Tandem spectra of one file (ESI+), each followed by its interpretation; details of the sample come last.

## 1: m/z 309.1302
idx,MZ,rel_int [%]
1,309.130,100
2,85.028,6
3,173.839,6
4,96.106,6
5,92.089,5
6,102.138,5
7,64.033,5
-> Tentatively NECA, CCNC(=O)C1OC(n2cnc3c(N)ncnc32)C(O)C1O (C12H16N6O4, [M+H]+). Observed at 3.1 min.

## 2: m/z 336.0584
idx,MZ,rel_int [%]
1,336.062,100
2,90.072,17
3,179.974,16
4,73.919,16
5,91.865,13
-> Reads as inorganic or metal-containing ion. Observed at 3.6 min.

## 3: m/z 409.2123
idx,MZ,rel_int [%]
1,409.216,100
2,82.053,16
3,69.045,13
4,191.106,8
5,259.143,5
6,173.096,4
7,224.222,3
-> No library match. Ranked ion formulas (unconfirmed): C24H29N2O4+ (89% of fragment height). Fragments with one fitting formula: 69.045 C3H5N2+. Observed at 4.4 min.

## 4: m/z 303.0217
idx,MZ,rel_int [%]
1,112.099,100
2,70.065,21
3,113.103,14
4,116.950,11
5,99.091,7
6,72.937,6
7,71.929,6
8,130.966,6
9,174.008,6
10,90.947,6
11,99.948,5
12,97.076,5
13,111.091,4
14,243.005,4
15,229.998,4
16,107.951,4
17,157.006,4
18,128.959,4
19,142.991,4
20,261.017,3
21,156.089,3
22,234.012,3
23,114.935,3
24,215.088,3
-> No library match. No formula scored well. Fragments with one fitting formula: 99.091 C5H11N2+, 70.065 C4H8N+. Observed at 7.9 min.

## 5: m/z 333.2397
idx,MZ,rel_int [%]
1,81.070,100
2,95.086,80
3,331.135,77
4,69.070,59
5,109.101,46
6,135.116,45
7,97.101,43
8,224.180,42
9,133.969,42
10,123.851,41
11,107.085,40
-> Best ion formula, uncertain: C19H34NaO3+. This ion alone may not settle the call. Observed at 7.9 min.

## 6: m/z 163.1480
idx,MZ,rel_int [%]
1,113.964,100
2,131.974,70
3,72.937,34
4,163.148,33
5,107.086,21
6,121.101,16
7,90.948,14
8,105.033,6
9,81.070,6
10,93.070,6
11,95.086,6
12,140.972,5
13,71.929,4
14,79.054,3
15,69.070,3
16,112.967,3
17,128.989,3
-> Ion formula C12H19+; adduct and structure open. This scan alone may not settle the call. Much of the strong signal is not assigned to this ion. Observed at 9.0 min.

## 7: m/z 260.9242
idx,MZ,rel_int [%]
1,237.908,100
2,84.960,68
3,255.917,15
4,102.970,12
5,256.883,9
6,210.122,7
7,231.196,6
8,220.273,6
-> Reads as inorganic or metal-containing ion. Observed at 12.0 min.

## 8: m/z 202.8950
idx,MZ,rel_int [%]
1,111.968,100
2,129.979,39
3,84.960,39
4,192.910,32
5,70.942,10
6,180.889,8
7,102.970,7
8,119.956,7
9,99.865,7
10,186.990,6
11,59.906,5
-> Reads as inorganic or metal-containing ion. Observed at 12.1 min.

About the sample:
Organism: Homo sapiens
MS platform: Q Exactive
Preparation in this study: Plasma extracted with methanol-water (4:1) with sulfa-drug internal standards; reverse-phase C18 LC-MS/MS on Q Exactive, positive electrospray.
Material: blood plasma
Clinical group: sleep deprivation
Sampling clock time: 5:20
Extract: methanol-water (4:1)
Time: Visit1
Method: C18 positive mode Q Exactive
Data set: ONR Primary - Human-Plasma
